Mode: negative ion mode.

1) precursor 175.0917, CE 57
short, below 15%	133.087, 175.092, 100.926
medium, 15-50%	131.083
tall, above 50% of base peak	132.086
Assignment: Precursor loses HNCO to 132.086. No formula scored well. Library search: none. Retention time: 8.8 min.

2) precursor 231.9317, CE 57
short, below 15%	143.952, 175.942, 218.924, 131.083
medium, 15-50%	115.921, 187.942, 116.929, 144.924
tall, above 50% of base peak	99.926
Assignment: Likely inorganic or metal-containing ion. Retention time: 8.9 min.

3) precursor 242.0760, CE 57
short, below 15%	199.071
medium, 15-50%	174.088 [C6H12N3O3-]
tall, above 50% of base peak	131.083 [C5H11N2O2-]
Assignment: Tentatively Citrulline, NC(=O)NCCCC(N)C(=O)O (C6H13N3O3, [M-H+HCOONa]-). Another ion of the same compound would help confirm this. Retention time: 8.9 min.

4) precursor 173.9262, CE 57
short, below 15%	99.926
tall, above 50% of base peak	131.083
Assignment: Likely metal adduct ion. A better scan would help confirm this. The spectrum may be mixed. Retention time: 8.9 min.

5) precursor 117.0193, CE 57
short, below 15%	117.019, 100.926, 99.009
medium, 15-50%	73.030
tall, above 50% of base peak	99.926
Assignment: [M-H]- of C4H6O4, probably Succinic acid, O=C(O)CCC(=O)O. The spectrum may be mixed. Retention time: 8.9 min.

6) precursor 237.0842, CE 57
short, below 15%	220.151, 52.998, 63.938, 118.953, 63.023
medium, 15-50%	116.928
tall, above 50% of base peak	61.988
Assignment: Ranked ion formulas (unconfirmed): C6H13N4O6- (39% of fragment height). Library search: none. Retention time: 8.9 min.

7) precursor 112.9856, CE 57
short, below 15%	112.986 [precursor]
tall, above 50% of base peak	68.996 [CF3-]
Assignment: [M-H]- of C2HF3O2, probably Trifluoroacetic acid, O=C(O)C(F)(F)F. A better scan would help confirm this. Retention time: 8.8 min.
Ranked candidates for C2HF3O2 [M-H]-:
- Trifluoroacetic acid, O=C(O)C(F)(F)F: 72%
- something else: 28%

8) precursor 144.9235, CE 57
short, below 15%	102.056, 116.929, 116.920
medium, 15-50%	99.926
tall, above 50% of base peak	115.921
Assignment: Likely metal adduct ion. A better scan would help confirm this. Retention time: 8.9 min.

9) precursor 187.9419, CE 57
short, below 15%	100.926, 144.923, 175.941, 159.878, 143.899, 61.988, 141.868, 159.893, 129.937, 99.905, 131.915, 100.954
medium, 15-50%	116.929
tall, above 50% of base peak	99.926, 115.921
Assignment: Likely inorganic or metal-containing ion. Retention time: 9.0 min.

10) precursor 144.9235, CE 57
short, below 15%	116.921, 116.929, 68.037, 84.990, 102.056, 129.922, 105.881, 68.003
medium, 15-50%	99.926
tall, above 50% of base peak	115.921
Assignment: Likely inorganic or metal-containing ion. Retention time: 9.0 min.

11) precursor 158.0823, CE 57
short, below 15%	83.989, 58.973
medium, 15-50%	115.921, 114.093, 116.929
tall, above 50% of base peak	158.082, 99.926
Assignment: Likely inorganic or metal-containing ion. Retention time: 9.0 min.

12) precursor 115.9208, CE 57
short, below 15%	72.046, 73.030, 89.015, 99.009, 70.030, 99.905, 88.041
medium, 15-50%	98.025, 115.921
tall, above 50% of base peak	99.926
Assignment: No formula scored well. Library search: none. Retention time: 8.9 min.

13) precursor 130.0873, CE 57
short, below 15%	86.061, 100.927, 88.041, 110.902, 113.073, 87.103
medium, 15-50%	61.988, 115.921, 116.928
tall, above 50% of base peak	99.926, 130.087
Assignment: Ion formula probably C6H12NO2-. Some main peaks are unassigned, so the spectrum may be mixed. Retention time: 8.9 min.

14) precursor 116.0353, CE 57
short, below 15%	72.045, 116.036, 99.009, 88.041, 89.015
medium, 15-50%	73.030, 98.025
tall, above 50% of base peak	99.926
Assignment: Ion formula C4H6NO3-; adduct and structure open. Some main peaks are unassigned, so the spectrum may be mixed. The spectrum may be mixed. Retention time: 8.8 min.

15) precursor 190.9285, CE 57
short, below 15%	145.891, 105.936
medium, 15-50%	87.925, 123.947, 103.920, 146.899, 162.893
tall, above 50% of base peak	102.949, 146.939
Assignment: Likely inorganic or metal-containing ion. Retention time: 8.9 min.

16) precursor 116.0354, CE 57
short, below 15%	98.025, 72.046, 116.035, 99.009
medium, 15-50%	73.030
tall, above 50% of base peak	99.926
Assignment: Ion formula C4H6NO3-; adduct and structure open. Some main peaks are unassigned, so the spectrum may be mixed. The spectrum may be mixed. Retention time: 8.9 min.

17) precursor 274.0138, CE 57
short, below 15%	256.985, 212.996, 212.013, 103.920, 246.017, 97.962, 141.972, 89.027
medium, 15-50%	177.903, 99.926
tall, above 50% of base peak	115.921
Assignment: Likely inorganic or metal-containing ion. Retention time: 8.9 min.

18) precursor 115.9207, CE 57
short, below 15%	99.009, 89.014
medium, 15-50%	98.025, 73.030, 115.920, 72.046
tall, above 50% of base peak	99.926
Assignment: No formula scored well. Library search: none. Retention time: 8.9 min.

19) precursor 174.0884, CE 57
short, below 15%	99.926, 115.921, 116.929
tall, above 50% of base peak	131.083 [C5H11N2O2-]
Assignment: [M-H]- of C6H13N3O3, probably Citrulline, NC(=O)NCCCC(N)C(=O)O. Likely class: Carboxylic acids and derivatives. Retention time: 8.9 min.
Ranked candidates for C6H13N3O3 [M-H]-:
- Citrulline, NC(=O)NCCCC(N)C(=O)O: 88%
- something else: 12%

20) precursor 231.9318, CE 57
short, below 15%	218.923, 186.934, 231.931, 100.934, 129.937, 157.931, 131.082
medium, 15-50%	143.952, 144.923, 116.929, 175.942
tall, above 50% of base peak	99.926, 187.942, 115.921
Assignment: Likely inorganic or metal-containing ion. Retention time: 8.8 min.

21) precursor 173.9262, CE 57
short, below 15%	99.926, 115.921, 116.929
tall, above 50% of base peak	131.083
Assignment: Likely metal adduct ion. A better scan would help confirm this. The spectrum may be mixed. Retention time: 9.0 min.

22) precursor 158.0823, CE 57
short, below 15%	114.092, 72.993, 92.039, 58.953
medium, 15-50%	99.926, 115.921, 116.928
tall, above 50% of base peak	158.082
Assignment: Likely inorganic or metal-containing ion. Retention time: 8.9 min.

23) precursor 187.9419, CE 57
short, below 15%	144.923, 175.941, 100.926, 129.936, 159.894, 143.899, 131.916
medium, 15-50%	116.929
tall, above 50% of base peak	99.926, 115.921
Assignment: Likely inorganic or metal-containing ion. Retention time: 8.9 min.

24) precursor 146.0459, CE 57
short, below 15%	123.947, 61.988, 70.979, 86.976
medium, 15-50%	128.035 [C5H6NO3-], 116.921, 146.046 [precursor]
tall, above 50% of base peak	102.056 [C4H8NO2-]
Assignment: [M-H]- of C5H9NO4, probably glutamic acid, NC(CCC(=O)O)C(=O)O. A better scan would help confirm this. Retention time: 8.8 min.
Ranked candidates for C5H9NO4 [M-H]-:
- glutamic acid, NC(CCC(=O)O)C(=O)O: 84%
- something else: 16%

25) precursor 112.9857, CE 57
short, below 15%	111.104, 55.054, 104.055
tall, above 50% of base peak	68.996 [CF3-]
Assignment: [M-H]- of C2HF3O2, probably Trifluoroacetic acid, O=C(O)C(F)(F)F. Retention time: 9.0 min.
Ranked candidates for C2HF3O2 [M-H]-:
- Trifluoroacetic acid, O=C(O)C(F)(F)F: 76%
- something else: 24%

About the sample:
Species named by the depositors: Eggerthella lenta
Instrument: Thermo Q Exactive HF hybrid Orbitrap
Sample: chromatography: HILIC; ACQUITY UPLC BEH Amide (150 x 2.1mm,1.7um); sample: R_2243_TP4i_1; material: Bacterial culture supernatant
Study: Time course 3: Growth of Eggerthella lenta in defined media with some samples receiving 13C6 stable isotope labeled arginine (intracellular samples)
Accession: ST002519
